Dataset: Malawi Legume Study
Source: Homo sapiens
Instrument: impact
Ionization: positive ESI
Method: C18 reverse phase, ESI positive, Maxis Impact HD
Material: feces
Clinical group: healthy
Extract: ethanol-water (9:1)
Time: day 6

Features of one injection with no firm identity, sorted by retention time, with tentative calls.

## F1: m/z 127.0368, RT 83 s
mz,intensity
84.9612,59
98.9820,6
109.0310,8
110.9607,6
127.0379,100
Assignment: Likely inorganic or metal-containing ion. A better scan would help confirm this. Estimated probability 0.78.

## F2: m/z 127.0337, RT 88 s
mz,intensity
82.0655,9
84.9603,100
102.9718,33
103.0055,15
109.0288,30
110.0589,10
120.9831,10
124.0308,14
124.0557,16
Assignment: Not annotated.

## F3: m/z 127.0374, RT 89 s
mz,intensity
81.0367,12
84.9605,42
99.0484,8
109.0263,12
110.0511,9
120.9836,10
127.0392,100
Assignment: Likely inorganic or metal-containing ion. A better scan would help confirm this. Estimated probability 0.55.

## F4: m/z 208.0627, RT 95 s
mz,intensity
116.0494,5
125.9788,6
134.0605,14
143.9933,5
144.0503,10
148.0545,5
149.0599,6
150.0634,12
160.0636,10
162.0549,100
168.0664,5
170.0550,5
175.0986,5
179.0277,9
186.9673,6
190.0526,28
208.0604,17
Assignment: Losses from the precursor: H2O to 190.0526. Fragments with one fitting formula: 116.0494 C8H6N+.

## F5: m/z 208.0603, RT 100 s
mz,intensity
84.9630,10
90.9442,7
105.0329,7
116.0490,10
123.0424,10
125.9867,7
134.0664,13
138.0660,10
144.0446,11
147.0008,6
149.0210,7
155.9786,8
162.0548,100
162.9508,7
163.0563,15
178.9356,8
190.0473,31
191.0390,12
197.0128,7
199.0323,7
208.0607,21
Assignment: C10H10NO4+; most likely C10H9NO4 as [M+H]+. No structure assigned. A better scan would help confirm this. Estimated probability 0.75.
Annotated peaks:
- 208.0607: C10H10NO4+ (precursor)
- 162.0548: C9H8NO2+
- 144.0446: C9H6NO+
- 116.0490: C8H6N+
- 105.0329: C7H5O+
Structure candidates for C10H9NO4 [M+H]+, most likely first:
- JS-1, O=C(O)C1Cc2cc(O)c(O)cc2C=N1 (12%)
- 6,8-dihydroxy-3,4-dihydroisoquinoline-3-carboxylic acid, O=C(O)C1Cc2cc(O)cc(O)c2C=N1 (4%)
- something else (84%)

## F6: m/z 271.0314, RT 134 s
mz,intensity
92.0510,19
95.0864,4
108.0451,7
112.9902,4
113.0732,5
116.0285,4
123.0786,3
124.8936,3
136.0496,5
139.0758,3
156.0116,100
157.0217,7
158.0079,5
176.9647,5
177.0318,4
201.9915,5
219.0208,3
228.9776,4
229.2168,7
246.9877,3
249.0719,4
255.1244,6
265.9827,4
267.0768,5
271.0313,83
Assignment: [M+H]+ of C9H10N4O2S2; best candidate, uncertain: sulfamethizole, Cc1nnc(NS(=O)(=O)c2ccc(N)cc2)s1. Likely class: Benzene and substituted derivatives. A better scan would help confirm this. Estimated probability 0.62.
Annotated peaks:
- 271.0313: C9H11N4O2S2+ (precursor)
- 156.0116: C6H6NO2S+
- 108.0451: C6H6NO+
- 95.0864: C7H11+
Structure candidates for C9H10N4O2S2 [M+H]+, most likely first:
- sulfamethizole, Cc1nnc(NS(=O)(=O)c2ccc(N)cc2)s1 (62%)
- something else (38%)

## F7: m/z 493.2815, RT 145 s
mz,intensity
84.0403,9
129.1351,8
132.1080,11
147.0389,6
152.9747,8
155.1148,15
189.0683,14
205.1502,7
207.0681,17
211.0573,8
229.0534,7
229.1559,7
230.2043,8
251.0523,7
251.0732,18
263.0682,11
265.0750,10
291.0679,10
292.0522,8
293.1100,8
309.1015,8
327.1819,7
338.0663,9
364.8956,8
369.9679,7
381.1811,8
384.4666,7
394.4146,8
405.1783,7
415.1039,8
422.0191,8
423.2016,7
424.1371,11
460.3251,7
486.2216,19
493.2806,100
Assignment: Ion formula C28H37N4O4+; adduct and structure open. A better scan would help confirm this.

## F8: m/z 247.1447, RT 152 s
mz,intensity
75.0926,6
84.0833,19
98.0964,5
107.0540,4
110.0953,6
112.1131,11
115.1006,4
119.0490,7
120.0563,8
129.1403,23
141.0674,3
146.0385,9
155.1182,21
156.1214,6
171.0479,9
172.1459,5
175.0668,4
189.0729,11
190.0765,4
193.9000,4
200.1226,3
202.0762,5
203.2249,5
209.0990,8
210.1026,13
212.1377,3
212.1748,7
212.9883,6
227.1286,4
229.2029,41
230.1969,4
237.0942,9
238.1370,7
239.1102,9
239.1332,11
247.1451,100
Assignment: Best ion formula, uncertain: C14H19N2O2+. A better scan would help confirm this.

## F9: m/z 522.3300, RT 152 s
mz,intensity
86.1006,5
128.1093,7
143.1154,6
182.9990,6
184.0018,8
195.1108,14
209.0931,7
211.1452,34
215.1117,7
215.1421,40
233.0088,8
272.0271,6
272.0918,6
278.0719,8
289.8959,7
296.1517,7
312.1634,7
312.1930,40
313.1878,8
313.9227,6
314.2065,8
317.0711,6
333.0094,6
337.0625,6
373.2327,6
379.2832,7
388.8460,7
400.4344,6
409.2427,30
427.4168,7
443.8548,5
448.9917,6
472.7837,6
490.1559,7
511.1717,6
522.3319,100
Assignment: Best ion formula, uncertain: C26H44N5O6+. A better scan would help confirm this.

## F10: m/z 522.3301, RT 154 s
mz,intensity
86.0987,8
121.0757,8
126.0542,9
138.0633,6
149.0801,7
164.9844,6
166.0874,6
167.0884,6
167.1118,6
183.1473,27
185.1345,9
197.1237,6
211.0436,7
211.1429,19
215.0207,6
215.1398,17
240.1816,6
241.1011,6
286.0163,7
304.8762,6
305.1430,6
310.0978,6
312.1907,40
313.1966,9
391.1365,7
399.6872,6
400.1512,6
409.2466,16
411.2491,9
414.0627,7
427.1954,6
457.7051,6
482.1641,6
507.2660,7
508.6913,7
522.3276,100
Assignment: Best ion formula, uncertain: C26H44N5O6+. A better scan would help confirm this.

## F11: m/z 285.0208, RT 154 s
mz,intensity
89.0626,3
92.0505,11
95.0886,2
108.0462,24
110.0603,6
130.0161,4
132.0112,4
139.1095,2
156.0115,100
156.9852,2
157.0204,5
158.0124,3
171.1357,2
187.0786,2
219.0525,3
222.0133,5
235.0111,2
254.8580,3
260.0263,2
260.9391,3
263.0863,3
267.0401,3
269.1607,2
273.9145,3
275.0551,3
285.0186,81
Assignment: Candidate ion formulas, none certain: C10H10ClN4O2S+ (score 0.28, explains 48%). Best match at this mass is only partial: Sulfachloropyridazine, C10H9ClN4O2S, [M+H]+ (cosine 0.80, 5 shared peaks).

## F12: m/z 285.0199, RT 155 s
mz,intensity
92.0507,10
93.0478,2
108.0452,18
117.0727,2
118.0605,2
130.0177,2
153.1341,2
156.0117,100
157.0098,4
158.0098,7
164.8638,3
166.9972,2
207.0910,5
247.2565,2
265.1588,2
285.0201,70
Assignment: [M+H]+ of C10H9ClN4O2S; best candidate, uncertain: Sulfaclozine, Nc1ccc(S(=O)(=O)Nc2cncc(Cl)n2)cc1. A better scan would help confirm this. Estimated probability 0.54.
Annotated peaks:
- 285.0201: C10H10ClN4O2S+ (precursor)
- 156.0117: C6H6NO2S+
- 108.0452: C6H6NO+
Structure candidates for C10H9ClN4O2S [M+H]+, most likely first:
- Sulfaclozine, Nc1ccc(S(=O)(=O)Nc2cncc(Cl)n2)cc1 (54%)
- Sulfachloropyridazine, Nc1ccc(S(=O)(=O)Nc2ccc(Cl)nn2)cc1 (31%)
- something else (15%)

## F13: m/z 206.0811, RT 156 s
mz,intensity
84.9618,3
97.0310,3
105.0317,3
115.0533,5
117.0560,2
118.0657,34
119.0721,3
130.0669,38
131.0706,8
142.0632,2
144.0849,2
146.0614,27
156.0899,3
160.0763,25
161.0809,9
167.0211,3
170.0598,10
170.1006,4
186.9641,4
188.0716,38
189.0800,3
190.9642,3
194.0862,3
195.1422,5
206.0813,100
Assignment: Likely Indolelactic acid, O=C(O)C(O)Cc1c[nH]c2ccccc12 (C11H11NO3, [M+H]+). Likely class: Indoles and derivatives. A better scan would help confirm this. Estimated probability 0.83.
Annotated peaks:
- 206.0813: C11H12NO3+ (precursor)
- 188.0716: C11H10NO2+
- 170.0598: C11H8NO+
- 160.0763: C10H10NO+
- 118.0657: C8H8N+ (piece *c1c[nH]c2ccccc12)
Structure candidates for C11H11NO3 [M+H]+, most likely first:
- Indolelactic acid, O=C(O)C(O)Cc1c[nH]c2ccccc12 (83%)
- something else (17%)

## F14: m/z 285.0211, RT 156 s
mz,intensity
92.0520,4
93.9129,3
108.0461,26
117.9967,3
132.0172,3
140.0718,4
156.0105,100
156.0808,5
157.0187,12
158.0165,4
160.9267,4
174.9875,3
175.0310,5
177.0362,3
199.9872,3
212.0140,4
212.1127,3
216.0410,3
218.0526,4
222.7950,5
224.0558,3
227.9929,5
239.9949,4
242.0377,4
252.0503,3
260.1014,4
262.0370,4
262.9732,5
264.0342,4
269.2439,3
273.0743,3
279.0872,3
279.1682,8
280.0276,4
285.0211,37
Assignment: [M+H]+ of C10H9ClN4O2S; best candidate, uncertain: Sulfaclozine, Nc1ccc(S(=O)(=O)Nc2cncc(Cl)n2)cc1. Likely class: Benzene and substituted derivatives. Estimated probability 0.58.
Annotated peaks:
- 285.0211: C10H10ClN4O2S+ (precursor)
- 157.0187: C4H5N4OS+
Structure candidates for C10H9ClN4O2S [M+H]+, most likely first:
- Sulfaclozine, Nc1ccc(S(=O)(=O)Nc2cncc(Cl)n2)cc1 (58%)
- Sulfachloropyridazine, Nc1ccc(S(=O)(=O)Nc2ccc(Cl)nn2)cc1 (34%)
- something else (8%)

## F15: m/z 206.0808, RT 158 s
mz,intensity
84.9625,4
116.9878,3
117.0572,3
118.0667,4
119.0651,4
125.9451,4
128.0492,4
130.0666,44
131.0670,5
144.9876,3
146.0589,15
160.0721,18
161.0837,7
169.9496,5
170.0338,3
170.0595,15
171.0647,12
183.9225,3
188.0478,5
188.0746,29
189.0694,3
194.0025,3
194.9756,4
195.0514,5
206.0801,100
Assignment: Ion formula C11H12NO3+; adduct and structure open. A better scan would help confirm this.

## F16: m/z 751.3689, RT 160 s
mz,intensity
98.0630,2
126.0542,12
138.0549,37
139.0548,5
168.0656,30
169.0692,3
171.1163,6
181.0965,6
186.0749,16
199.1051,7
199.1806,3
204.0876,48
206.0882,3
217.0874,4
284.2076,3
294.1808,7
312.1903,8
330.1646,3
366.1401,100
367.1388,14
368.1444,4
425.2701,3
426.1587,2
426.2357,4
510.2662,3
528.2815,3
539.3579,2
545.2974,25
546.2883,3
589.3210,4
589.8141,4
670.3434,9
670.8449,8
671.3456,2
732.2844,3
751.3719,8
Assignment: Fragments with one fitting formula: 171.1163 C13H15+, 168.0656 C8H10NO3+, 138.0549 C7H8NO2+.
